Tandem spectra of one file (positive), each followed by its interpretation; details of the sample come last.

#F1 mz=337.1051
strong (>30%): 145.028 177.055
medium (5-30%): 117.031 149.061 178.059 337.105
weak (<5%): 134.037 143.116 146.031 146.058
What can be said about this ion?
Likely p-Hydroxyphenethyl trans-ferulate, COc1cc(C=CC(=O)OCCc2ccc(O)cc2)ccc1O or a close isomer (C18H18O5, [M+Na]+). Estimated probability 0.80. Elutes at 231 s.
Peaks: 337.105 C18H18NaO5+ precursor; 177.055 C10H9O3+; 145.028 C9H5O2+; 117.031 C6H6NaO+
Chance of each structure for C18H18O5 [M+Na]+: p-Hydroxyphenethyl trans-ferulate, COc1cc(C=CC(=O)OCCc2ccc(O)cc2)ccc1O 16%; something else 84%

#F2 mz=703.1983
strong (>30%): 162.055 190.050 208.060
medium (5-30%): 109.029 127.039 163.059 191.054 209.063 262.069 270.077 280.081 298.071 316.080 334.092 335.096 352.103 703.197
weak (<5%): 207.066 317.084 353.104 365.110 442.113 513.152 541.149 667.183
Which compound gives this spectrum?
Candidate ion formulas, none certain: C24H39N4O18S+ (100% of fragment height); C32H35N2O16+ (92% of fragment height). The first would be C24H38N4O18S as [M+H]+. If C24H39N4O18S+: main product ions: 280.081 C13H14NO6+, 208.060 C10H10NO4+, 190.050 C10H8NO3+, 162.055 C9H8NO2+, 127.039 C6H7O3+, 109.029 C6H5O2+. Elutes at 238 s.

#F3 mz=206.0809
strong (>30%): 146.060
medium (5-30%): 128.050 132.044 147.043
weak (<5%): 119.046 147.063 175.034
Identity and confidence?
[M+H]+ of C11H11NO3; best candidate, uncertain: Methyl oxindole-3-acetate, COC(=O)CC1C(=O)Nc2ccccc21. Estimated probability 0.69. Elutes at 238 s.
Peaks: 146.060 C9H8NO+ (C2H4O2 lost); 132.044 C8H6NO+ (C3H6O2 lost); 128.050 C9H6N+ (C2H6O3 lost)
Chance of each structure for C11H11NO3 [M+H]+: Methyl oxindole-3-acetate, COC(=O)CC1C(=O)Nc2ccccc21 69%; 2-(4-oxo-2,3-dihydro-1H-quinolin-2-yl)acetic acid, O=C(O)CC1CC(=O)c2ccccc2N1 4%; something else 27%

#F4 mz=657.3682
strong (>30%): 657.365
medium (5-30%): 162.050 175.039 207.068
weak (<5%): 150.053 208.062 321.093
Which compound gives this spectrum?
Tentative composition C28H58NaO15+. Another ion of the same compound would help confirm this. Elutes at 240 s.

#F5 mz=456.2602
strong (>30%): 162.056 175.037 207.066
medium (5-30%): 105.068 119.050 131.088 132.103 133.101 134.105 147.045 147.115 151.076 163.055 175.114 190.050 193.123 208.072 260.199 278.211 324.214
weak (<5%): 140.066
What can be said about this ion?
Small ions: 151.076 C9H11O2+, 133.101 C10H13+, 132.103 C6H14NO2+. Elutes at 243 s.

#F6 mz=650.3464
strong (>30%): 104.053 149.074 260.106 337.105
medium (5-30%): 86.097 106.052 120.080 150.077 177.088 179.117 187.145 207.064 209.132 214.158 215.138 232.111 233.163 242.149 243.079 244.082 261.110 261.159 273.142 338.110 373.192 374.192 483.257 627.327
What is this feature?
Small ions: 120.080 C8H10N+, 86.097 C5H12N+. Elutes at 244 s.

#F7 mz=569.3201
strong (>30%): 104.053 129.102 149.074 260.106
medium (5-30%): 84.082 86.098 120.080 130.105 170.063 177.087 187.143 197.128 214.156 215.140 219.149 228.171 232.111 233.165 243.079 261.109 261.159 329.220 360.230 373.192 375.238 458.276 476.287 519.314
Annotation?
Small ions: 129.102 C6H13N2O+, 120.080 C8H10N+. Possible markers: 120.080 (phenylalanine immonium). Elutes at 246 s.

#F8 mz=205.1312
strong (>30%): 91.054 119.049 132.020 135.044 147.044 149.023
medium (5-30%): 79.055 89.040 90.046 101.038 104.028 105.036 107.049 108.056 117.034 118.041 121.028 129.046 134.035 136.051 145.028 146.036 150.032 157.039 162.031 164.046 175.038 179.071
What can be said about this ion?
Small ions: 101.038 C8H5+. Elutes at 247 s.

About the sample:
Source given for the study: food metagenome
MS platform: maXis
Sample: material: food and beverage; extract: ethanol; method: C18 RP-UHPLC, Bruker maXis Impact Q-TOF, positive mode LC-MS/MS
Study: Global Foodomics dataset 3500
